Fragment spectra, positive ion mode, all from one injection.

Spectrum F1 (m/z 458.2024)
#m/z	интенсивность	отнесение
409.1469	1.000
363.1440	0.943	C19H23O7+ loss of C2H9NO3
391.1383	0.868
331.1180	0.866	C18H19O6+
423.1584	0.713
303.1233	0.712
349.1284	0.663	C18H21O7+
345.1336	0.617	C19H21O6+
271.0970	0.585
317.1389	0.581	C18H21O5+
Interpretation: Likely formula C21H28O10 ([M+NH4]+, ion C21H32NO10+). (p = 0.96). Retention time: 417 s.

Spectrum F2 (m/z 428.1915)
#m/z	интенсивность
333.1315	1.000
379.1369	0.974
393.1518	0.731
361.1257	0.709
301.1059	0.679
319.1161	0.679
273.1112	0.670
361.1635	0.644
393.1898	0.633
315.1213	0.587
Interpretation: The ion is C20H30NO9+. This scan alone may not settle the call. Retention time: 419 s.

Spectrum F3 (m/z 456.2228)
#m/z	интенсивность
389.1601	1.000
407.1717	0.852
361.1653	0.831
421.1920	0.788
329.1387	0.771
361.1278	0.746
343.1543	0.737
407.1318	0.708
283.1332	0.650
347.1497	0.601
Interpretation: The ion is C22H34NO9+. Retention time: 420 s.

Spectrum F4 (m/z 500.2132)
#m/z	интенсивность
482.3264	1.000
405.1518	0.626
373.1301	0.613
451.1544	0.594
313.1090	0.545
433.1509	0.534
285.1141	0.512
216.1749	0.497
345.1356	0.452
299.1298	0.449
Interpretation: The ion is C23H34NO11+. This scan alone may not settle the call. Retention time: 422 s.

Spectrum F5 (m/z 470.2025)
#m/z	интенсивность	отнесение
421.1440	1.000
375.1440	0.963	C20H23O7+ loss of C2H9NO3
343.1178	0.766	C19H19O6+
403.1379	0.688
435.1554	0.673
315.1231	0.621
361.1283	0.574	C19H21O7+
357.1705	0.569	C21H25O5+
329.1388	0.538	C19H21O5+
403.1768	0.537
Interpretation: The ion is C22H32NO10+. (p = 1.00). Retention time: 423 s.

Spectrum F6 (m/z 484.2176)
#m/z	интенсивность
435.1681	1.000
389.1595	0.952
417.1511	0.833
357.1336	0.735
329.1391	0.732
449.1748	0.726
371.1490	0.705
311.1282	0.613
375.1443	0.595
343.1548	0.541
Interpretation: Likely formula C23H30O10 ([M+NH4]+, ion C23H34NO10+). Retention time: 423 s.

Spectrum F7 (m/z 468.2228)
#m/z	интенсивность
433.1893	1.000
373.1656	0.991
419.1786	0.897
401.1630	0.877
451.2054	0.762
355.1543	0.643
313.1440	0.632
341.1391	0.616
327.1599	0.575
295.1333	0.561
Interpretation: Likely formula C23H30O9 ([M+NH4]+, ion C23H34NO9+). Retention time: 423 s.

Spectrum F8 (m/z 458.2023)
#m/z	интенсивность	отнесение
391.1379	1.000
409.1461	1.000
363.1437	0.940	C19H23O7+ loss of C2H9NO3
331.1177	0.898	C18H19O6+
349.1282	0.771	C18H21O7+
303.1230	0.769
423.1586	0.712
285.1124	0.648
345.1333	0.604	C19H21O6+
243.1020	0.590	C15H15O3+
Interpretation: Likely formula C21H28O10 ([M+NH4]+, ion C21H32NO10+). (p = 0.93). Retention time: 424 s.

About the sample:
Source given for the study: environmental samples
Acquired on: Q Exactive
Material: seawater dissolved organic matter
Setting: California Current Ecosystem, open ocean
Extract: solid-phase extraction, PPL cartridge
Study: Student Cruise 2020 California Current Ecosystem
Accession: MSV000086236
